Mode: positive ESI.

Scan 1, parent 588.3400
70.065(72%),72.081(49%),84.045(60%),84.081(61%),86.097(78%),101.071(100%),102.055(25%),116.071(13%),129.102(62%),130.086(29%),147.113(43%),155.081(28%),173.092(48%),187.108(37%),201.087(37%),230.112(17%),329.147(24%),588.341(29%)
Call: Small ions: 173.092 C7H13N2O3+, 155.081 C7H11N2O2+, 147.113 C6H15N2O2+, 130.086 C6H12NO2+, 116.071 C5H10NO2+, 102.055 C4H8NO2+, 101.071 C4H9N2O+, 86.097 C5H12N+, 84.081 C5H10N+, 84.045 C4H6NO+, 72.081 C4H10N+, 70.065 C4H8N+. Possible markers: 86.097 (leucine or isoleucine immonium), 84.081 (lysine or pipecolate immonium), 84.045 (glutamate or glutamine fragment). RT 0.6 min.

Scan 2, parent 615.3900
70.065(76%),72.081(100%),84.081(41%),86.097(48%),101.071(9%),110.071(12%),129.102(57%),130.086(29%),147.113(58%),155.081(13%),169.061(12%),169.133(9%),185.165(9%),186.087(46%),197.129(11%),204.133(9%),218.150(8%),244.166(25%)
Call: Small ions: 169.061 C7H9N2O3+, 147.113 C6H15N2O2+, 130.086 C6H12NO2+, 110.071 C5H8N3+, 101.071 C4H9N2O+, 86.097 C5H12N+, 84.081 C5H10N+, 72.081 C4H10N+, 70.065 C4H8N+. Possible markers: 86.097 (leucine or isoleucine immonium), 84.081 (lysine or pipecolate immonium), 70.065 (proline immonium). RT 0.6 min.

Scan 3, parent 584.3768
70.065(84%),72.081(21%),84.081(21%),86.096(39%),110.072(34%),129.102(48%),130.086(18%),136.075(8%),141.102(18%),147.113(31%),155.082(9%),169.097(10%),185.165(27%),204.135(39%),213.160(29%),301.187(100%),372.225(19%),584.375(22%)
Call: C27H50N7O7+; most likely C27H49N7O7 as [M+H]+. No structure assigned. Class: Polypeptides. RT 0.6 min.
Peaks:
  m/z 70.065 C4H8N+
  m/z 72.081 C4H10N+
  m/z 84.081 C5H10N+
  m/z 86.096 C5H12N+
  m/z 110.072 C5H8N3+
  m/z 130.086 C6H12NO2+
  m/z 136.075 C8H10NO+
  m/z 141.102 C7H13N2O+
  m/z 147.113 C6H15N2O2+
  m/z 155.082 C7H11N2O2+
  m/z 169.097 C8H13N2O2+
  m/z 185.165 C10H21N2O+
  m/z 204.135 C8H18N3O3+
  m/z 213.160 C11H21N2O2+
  m/z 301.187 C13H25N4O4+
  m/z 372.225 C16H30N5O5+
  m/z 584.375 C27H50N7O7+ (precursor)

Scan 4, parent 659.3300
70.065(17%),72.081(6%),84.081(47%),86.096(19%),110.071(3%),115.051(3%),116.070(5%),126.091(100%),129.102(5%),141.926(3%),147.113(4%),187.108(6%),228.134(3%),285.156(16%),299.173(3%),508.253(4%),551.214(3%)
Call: Small ions: 86.096 C5H12N+, 84.081 C5H10N+, 72.081 C4H10N+, 70.065 C4H8N+. Possible markers: 86.096 (leucine or isoleucine immonium), 84.081 (lysine or pipecolate immonium), 70.065 (proline immonium). Ranked ion formulas (unconfirmed): C36H48N2NaO8+ (91% of fragment height). RT 0.6 min.

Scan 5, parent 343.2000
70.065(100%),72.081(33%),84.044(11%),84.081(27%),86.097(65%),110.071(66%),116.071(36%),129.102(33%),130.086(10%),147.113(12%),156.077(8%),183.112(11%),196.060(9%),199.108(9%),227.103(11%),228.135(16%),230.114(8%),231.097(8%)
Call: Small ions: 147.113 C6H15N2O2+, 130.086 C6H12NO2+, 116.071 C5H10NO2+, 110.071 C5H8N3+, 86.097 C5H12N+, 84.081 C5H10N+, 84.044 C4H6NO+, 72.081 C4H10N+, 70.065 C4H8N+. Possible markers: 110.071 (histidine immonium), 86.097 (leucine or isoleucine immonium), 84.081 (lysine or pipecolate immonium). RT 0.6 min.

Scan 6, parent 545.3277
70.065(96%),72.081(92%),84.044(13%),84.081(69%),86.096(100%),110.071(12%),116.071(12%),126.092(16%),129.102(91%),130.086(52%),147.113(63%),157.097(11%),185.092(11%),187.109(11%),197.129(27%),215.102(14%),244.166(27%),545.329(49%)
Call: C24H45N6O8+; most likely C24H44N6O8 as [M+H]+. No structure assigned. RT 0.6 min.
Peaks:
  m/z 70.065 C4H8N+
  m/z 72.081 C4H10N+
  m/z 84.044 C4H6NO+
  m/z 84.081 C5H10N+
  m/z 86.096 C5H12N+
  m/z 110.071 C5H8N3+
  m/z 116.071 C5H10NO2+
  m/z 126.092 C7H12NO+
  m/z 130.086 C6H12NO2+
  m/z 147.113 C6H15N2O2+
  m/z 157.097 C7H13N2O2+
  m/z 185.092 C8H13N2O3+
  m/z 187.109 C8H15N2O3+
  m/z 197.129 C10H17N2O2+
  m/z 215.102 C9H15N2O4+
  m/z 244.166 C11H22N3O3+
  m/z 545.329 C24H45N6O8+ (precursor)

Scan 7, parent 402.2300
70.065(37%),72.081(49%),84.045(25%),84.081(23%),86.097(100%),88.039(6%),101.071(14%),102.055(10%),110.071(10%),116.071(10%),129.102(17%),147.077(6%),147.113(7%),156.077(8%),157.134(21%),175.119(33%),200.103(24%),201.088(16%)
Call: Small ions: 157.134 C8H17N2O+, 156.077 C6H10N3O2+, 147.113 C6H15N2O2+, 147.077 C5H11N2O3+, 116.071 C5H10NO2+, 110.071 C5H8N3+, 102.055 C4H8NO2+, 101.071 C4H9N2O+, 88.039 C3H6NO2+, 86.097 C5H12N+, 84.081 C5H10N+, 84.045 C4H6NO+, 72.081 C4H10N+, 70.065 C4H8N+. Possible markers: 86.097 (leucine or isoleucine immonium), 84.081 (lysine or pipecolate immonium), 84.045 (glutamate or glutamine fragment). RT 0.6 min.

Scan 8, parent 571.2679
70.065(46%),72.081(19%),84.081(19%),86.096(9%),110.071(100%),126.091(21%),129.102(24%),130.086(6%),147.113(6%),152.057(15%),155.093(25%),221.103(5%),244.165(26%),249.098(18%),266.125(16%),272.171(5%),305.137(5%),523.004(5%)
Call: Likely CSCCC(NC(=O)C(NC(=O)CNC(=O)C(CCC(N)=O)NC(=O)C(N)Cc1cnc[nH]1)C(C)C)C(=O)O or a close isomer (C23H38N8O7S, [M+H]+). RT 0.6 min.
Peaks:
  m/z 70.065 C4H8N+
  m/z 72.081 C4H10N+
  m/z 84.081 C5H10N+
  m/z 86.096 C5H12N+
  m/z 110.071 C5H8N3+
  m/z 126.091 C7H12NO+
  m/z 130.086 C6H12NO2+
  m/z 147.113 C6H15N2O2+
  m/z 152.057 C5H6N5O+
  m/z 155.093 C6H11N4O+
  m/z 249.098 C11H13N4O3+
  m/z 266.125 C11H16N5O3+
  m/z 272.171 C11H22N5O3+
Ranked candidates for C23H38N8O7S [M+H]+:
  0.70 CSCCC(NC(=O)C(NC(=O)CNC(=O)C(CCC(N)=O)NC(=O)C(N)Cc1cnc[nH]1)C(C)C)C(=O)O
  0.30 none of these

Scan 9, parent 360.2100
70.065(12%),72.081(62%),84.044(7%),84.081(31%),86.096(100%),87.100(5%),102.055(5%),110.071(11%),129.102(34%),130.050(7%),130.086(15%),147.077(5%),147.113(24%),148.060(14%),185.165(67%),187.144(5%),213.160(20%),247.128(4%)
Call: Small ions: 147.113 C6H15N2O2+, 147.077 C5H11N2O3+, 130.086 C6H12NO2+, 130.050 C5H8NO3+, 110.071 C5H8N3+, 86.096 C5H12N+, 84.081 C5H10N+, 84.044 C4H6NO+, 72.081 C4H10N+, 70.065 C4H8N+. Possible markers: 84.081 (lysine or pipecolate immonium). RT 0.6 min.

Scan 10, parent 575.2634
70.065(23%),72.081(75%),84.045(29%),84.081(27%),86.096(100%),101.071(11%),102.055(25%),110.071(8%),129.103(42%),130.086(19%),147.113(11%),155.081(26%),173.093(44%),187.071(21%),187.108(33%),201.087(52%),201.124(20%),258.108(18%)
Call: C23H39N6O11+; most likely C23H38N6O11 as [M+H]+. No structure assigned. A better scan would help confirm this. RT 0.6 min.
Peaks:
  m/z 70.065 C4H8N+
  m/z 72.081 C4H10N+
  m/z 84.045 C4H6NO+
  m/z 84.081 C5H10N+
  m/z 86.096 C5H12N+
  m/z 101.071 C4H9N2O+
  m/z 102.055 C4H8NO2+
  m/z 110.071 C5H8N3+
  m/z 130.086 C6H12NO2+
  m/z 147.113 C6H15N2O2+
  m/z 155.081 C7H11N2O2+
  m/z 173.093 C7H13N2O3+
  m/z 187.071 C7H11N2O4+
  m/z 187.108 C8H15N2O3+
  m/z 201.087 C8H13N2O4+
  m/z 201.124 C9H17N2O3+

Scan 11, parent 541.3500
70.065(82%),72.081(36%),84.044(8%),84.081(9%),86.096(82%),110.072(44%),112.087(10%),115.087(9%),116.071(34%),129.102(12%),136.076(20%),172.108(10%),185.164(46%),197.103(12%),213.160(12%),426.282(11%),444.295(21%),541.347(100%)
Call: Small ions: 136.076 C8H10NO+, 116.071 C5H10NO2+, 115.087 C5H11N2O+, 112.087 C5H10N3+, 86.096 C5H12N+, 84.081 C5H10N+, 84.044 C4H6NO+, 72.081 C4H10N+, 70.065 C4H8N+. Possible markers: 136.076 (tyrosine immonium), 86.096 (leucine or isoleucine immonium), 70.065 (proline immonium). RT 0.6 min.

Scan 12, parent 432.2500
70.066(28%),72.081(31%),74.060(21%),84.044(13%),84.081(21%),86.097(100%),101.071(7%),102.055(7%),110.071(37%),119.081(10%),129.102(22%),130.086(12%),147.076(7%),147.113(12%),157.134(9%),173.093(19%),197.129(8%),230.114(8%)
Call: Small ions: 157.134 C8H17N2O+, 147.113 C6H15N2O2+, 147.076 C5H11N2O3+, 130.086 C6H12NO2+, 119.081 C4H11N2O2+, 110.071 C5H8N3+, 102.055 C4H8NO2+, 101.071 C4H9N2O+, 86.097 C5H12N+, 84.081 C5H10N+, 84.044 C4H6NO+, 74.060 C3H8NO+, 72.081 C4H10N+, 70.066 C4H8N+. Possible markers: 110.071 (histidine immonium), 86.097 (leucine or isoleucine immonium), 84.081 (lysine or pipecolate immonium). Ranked ion formulas (unconfirmed): C23H34N3O5+ (100% of fragment height). RT 0.6 min.

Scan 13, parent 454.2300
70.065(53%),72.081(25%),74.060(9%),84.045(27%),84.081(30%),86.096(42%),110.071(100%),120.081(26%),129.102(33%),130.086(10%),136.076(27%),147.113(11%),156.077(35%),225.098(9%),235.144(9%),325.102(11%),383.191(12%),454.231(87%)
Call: Small ions: 156.077 C6H10N3O2+, 136.076 C8H10NO+, 130.086 C6H12NO2+, 120.081 C8H10N+, 110.071 C5H8N3+, 86.096 C5H12N+, 84.081 C5H10N+, 84.045 C4H6NO+, 74.060 C3H8NO+, 72.081 C4H10N+, 70.065 C4H8N+. Possible markers: 136.076 (tyrosine immonium), 120.081 (phenylalanine immonium), 110.071 (histidine immonium). RT 0.6 min.

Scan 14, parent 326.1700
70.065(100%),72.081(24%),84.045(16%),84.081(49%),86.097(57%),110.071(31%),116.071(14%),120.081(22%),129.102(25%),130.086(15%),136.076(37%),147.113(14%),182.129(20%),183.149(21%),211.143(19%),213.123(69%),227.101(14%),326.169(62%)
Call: C13H25N3NaO5+; most likely C13H25N3O5 as [M+Na]+. No structure assigned. RT 0.7 min.
Peaks:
  m/z 70.065 C4H8N+
  m/z 72.081 C4H10N+
  m/z 84.045 C4H6NO+
  m/z 84.081 C5H10N+
  m/z 86.097 C5H12N+
  m/z 110.071 C5H8N3+
  m/z 116.071 C5H10NO2+
  m/z 120.081 C8H10N+
  m/z 130.086 C6H12NO2+
  m/z 136.076 C8H10NO+
  m/z 147.113 C6H15N2O2+
  m/z 182.129 C9H16N3O+
  m/z 183.149 C10H19N2O+
  m/z 211.143 C11H19N2O2+
  m/z 213.123 C10H17N2O3+
  m/z 227.101 C8H16N2NaO4+ (C5H9NO lost)
  m/z 326.169 C13H25N3NaO5+ (precursor)

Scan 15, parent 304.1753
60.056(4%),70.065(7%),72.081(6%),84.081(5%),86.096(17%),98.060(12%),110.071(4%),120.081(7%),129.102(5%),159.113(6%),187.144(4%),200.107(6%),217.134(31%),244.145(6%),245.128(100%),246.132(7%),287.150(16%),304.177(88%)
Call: Likely N=C(N)NCCCC1NC(=O)C(Cc2ccccc2)NC1=O or a close isomer (C15H21N5O2, [M+H]+). Class: Carboxylic acids and derivatives. RT 0.7 min.
Peaks:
  m/z 70.065 C4H8N+
  m/z 72.081 C4H10N+
  m/z 84.081 C5H10N+
  m/z 86.096 C5H12N+
  m/z 98.060 C5H8NO+
  m/z 110.071 C5H8N3+
  m/z 120.081 C8H10N+
  m/z 159.113 C7H15N2O2+
  m/z 200.107 C13H14NO+
  m/z 217.134 C13H17N2O+ (C2H5N3O lost)
  m/z 244.145 C14H18N3O+ (CH4N2O lost)
  m/z 245.128 C14H17N2O2+ (CH5N3 lost)
  m/z 287.150 C15H19N4O2+ (NH3 lost)
  m/z 304.177 C15H22N5O2+ (precursor)
Ranked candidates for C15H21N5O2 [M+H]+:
  0.75 N=C(N)NCCCC1NC(=O)C(Cc2ccccc2)NC1=O
  0.25 none of these

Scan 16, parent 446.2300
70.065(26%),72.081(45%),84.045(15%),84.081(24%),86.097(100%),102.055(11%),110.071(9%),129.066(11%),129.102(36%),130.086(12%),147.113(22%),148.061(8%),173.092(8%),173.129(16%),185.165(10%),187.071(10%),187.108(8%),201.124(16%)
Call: Small ions: 173.129 C8H17N2O2+, 173.092 C7H13N2O3+, 147.113 C6H15N2O2+, 129.066 C5H9N2O2+, 110.071 C5H8N3+, 102.055 C4H8NO2+, 86.097 C5H12N+, 84.081 C5H10N+, 84.045 C4H6NO+, 72.081 C4H10N+, 70.065 C4H8N+. Possible markers: 86.097 (leucine or isoleucine immonium), 84.081 (lysine or pipecolate immonium), 70.065 (proline immonium). RT 0.7 min.

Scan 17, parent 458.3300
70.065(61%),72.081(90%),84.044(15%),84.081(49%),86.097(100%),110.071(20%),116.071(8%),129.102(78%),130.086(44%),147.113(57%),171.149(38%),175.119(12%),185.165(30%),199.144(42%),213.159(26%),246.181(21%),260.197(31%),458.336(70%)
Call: Small ions: 147.113 C6H15N2O2+, 130.086 C6H12NO2+, 116.071 C5H10NO2+, 110.071 C5H8N3+, 86.097 C5H12N+, 84.081 C5H10N+, 84.044 C4H6NO+, 72.081 C4H10N+, 70.065 C4H8N+. Possible markers: 110.071 (histidine immonium), 86.097 (leucine or isoleucine immonium), 84.081 (lysine or pipecolate immonium). RT 0.7 min.

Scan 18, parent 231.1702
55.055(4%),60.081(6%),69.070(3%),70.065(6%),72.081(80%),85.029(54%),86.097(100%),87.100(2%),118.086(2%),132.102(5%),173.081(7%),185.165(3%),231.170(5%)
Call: Tentatively ValylIsoleucine, CCC(C)C(NC(=O)C(N)C(C)C)C(=O)O or a related isomer (C11H22N2O3, [M+H]+). Class: Carboxylic acids and derivatives. RT 0.7 min.
Peaks:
  m/z 55.055 C4H7+
  m/z 60.081 C3H10N+
  m/z 70.065 C4H8N+
  m/z 72.081 C4H10N+
  m/z 85.029 C4H5O2+
  m/z 86.097 C5H12N+
  m/z 132.102 C6H14NO2+ (C5H9NO lost)
  m/z 231.170 C11H23N2O3+ (precursor)

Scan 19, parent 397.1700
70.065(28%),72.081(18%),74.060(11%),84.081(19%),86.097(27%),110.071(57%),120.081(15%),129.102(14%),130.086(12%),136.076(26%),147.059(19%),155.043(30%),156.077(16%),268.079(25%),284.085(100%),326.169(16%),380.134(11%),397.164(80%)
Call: Small ions: 136.076 C8H10NO+, 120.081 C8H10N+, 110.071 C5H8N3+, 86.097 C5H12N+, 84.081 C5H10N+, 74.060 C3H8NO+, 72.081 C4H10N+, 70.065 C4H8N+. Possible markers: 136.076 (tyrosine immonium), 120.081 (phenylalanine immonium), 110.071 (histidine immonium). RT 0.7 min.

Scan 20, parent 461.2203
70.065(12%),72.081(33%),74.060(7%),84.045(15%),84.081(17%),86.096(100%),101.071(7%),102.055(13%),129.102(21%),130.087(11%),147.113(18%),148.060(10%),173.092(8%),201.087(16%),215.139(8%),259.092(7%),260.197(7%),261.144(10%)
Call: Small ions: 173.092 C7H13N2O3+, 147.113 C6H15N2O2+, 130.087 C6H12NO2+, 102.055 C4H8NO2+, 101.071 C4H9N2O+, 86.096 C5H12N+, 84.081 C5H10N+, 84.045 C4H6NO+, 74.060 C3H8NO+, 72.081 C4H10N+, 70.065 C4H8N+. Possible markers: 86.096 (leucine or isoleucine immonium), 84.081 (lysine or pipecolate immonium). RT 0.7 min.

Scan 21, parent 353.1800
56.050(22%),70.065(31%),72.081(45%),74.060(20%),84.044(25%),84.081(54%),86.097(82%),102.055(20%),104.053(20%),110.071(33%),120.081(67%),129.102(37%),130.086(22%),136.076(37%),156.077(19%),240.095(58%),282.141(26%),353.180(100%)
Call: Best ion formula, uncertain: C14H26N4NaO5+. This ion alone may not settle the call. RT 0.7 min.
Peaks:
  m/z 56.050 C3H6N+
  m/z 70.065 C4H8N+
  m/z 72.081 C4H10N+
  m/z 74.060 C3H8NO+
  m/z 84.044 C4H6NO+
  m/z 84.081 C5H10N+
  m/z 86.097 C5H12N+
  m/z 102.055 C4H8NO2+
  m/z 110.071 C5H8N3+
  m/z 120.081 C8H10N+
  m/z 130.086 C6H12NO2+
  m/z 136.076 C8H10NO+
  m/z 156.077 C6H10N3O2+
  m/z 240.095 C8H15N3NaO4+
  m/z 353.180 C14H26N4NaO5+ (precursor)

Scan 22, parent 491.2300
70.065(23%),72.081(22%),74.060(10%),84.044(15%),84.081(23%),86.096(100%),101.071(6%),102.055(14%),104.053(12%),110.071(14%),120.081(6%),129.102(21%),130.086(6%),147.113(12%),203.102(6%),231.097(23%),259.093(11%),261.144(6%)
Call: Best ion formula, uncertain: C19H35N6O7S+. A better scan would help confirm this. RT 0.7 min.
Peaks:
  m/z 70.065 C4H8N+
  m/z 72.081 C4H10N+
  m/z 74.060 C3H8NO+
  m/z 84.044 C4H6NO+
  m/z 84.081 C5H10N+
  m/z 86.096 C5H12N+
  m/z 101.071 C4H9N2O+
  m/z 102.055 C4H8NO2+
  m/z 104.053 C4H10NS+
  m/z 110.071 C5H8N3+
  m/z 120.081 C8H10N+
  m/z 130.086 C6H12NO2+
  m/z 147.113 C6H15N2O2+
  m/z 203.102 C8H15N2O4+
  m/z 231.097 C9H15N2O5+
  m/z 259.093 C10H15N2O6+
  m/z 261.144 C11H21N2O5+

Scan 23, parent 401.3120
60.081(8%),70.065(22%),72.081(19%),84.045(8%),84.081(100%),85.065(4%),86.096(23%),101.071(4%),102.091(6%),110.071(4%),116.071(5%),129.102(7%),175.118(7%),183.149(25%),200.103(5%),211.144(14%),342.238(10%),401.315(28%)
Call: Best ion formula, uncertain: C20H41N4O4+. RT 0.7 min.
Peaks:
  m/z 60.081 C3H10N+
  m/z 70.065 C4H8N+
  m/z 72.081 C4H10N+
  m/z 84.045 C4H6NO+
  m/z 84.081 C5H10N+
  m/z 85.065 C5H9O+
  m/z 86.096 C5H12N+
  m/z 102.091 C5H12NO+
  m/z 116.071 C5H10NO2+
  m/z 175.118 C6H15N4O2+
  m/z 183.149 C10H19N2O+
  m/z 200.103 C8H14N3O3+
  m/z 211.144 C11H19N2O2+
  m/z 342.238 C17H32N3O4+ (C3H9N lost)
  m/z 401.315 C20H41N4O4+ (precursor)

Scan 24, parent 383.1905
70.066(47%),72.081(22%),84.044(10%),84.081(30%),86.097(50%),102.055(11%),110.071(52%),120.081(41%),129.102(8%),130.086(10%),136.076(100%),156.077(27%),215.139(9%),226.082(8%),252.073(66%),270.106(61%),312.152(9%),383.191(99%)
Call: Best ion formula, uncertain: C15H28N4NaO6+. RT 0.7 min.
Peaks:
  m/z 70.066 C4H8N+
  m/z 72.081 C4H10N+
  m/z 84.044 C4H6NO+
  m/z 84.081 C5H10N+
  m/z 86.097 C5H12N+
  m/z 102.055 C4H8NO2+
  m/z 110.071 C5H8N3+
  m/z 120.081 C8H10N+
  m/z 130.086 C6H12NO2+
  m/z 136.076 C8H10NO+
  m/z 156.077 C6H10N3O2+
  m/z 215.139 C10H19N2O3+
  m/z 226.082 C9H12N3O4+
  m/z 252.073 C9H13N2NaO5+•
  m/z 270.106 C9H17N3NaO5+
  m/z 312.152 C12H23N3NaO5+ (C3H5NO lost)
  m/z 383.191 C15H28N4NaO6+ (precursor)

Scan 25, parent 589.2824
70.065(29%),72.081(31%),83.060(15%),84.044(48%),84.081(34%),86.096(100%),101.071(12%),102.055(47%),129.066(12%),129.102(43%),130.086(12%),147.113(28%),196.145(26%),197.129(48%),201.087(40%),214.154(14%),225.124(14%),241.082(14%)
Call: C24H41N6O11+; most likely C24H40N6O11 as [M+H]+. No structure assigned. RT 0.7 min.
Peaks:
  m/z 70.065 C4H8N+
  m/z 72.081 C4H10N+
  m/z 83.060 C4H7N2+
  m/z 84.044 C4H6NO+
  m/z 84.081 C5H10N+
  m/z 86.096 C5H12N+
  m/z 101.071 C4H9N2O+
  m/z 102.055 C4H8NO2+
  m/z 129.066 C5H9N2O2+
  m/z 130.086 C6H12NO2+
  m/z 147.113 C6H15N2O2+
  m/z 196.145 C10H18N3O+
  m/z 197.129 C10H17N2O2+
  m/z 201.087 C8H13N2O4+
  m/z 214.154 C10H20N3O2+
  m/z 225.124 C11H17N2O3+

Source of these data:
Sample origin: Mus musculus
MS platform: Q Exactive
Study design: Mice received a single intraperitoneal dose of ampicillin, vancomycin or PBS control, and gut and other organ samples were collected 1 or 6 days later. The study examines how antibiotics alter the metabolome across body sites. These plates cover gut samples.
Material: caecum
Extract: methanol-water (1:1)
Method: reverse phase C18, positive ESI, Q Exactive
Project: ABX 3D Mouse Plates 1-16
Tags: 3DMouse
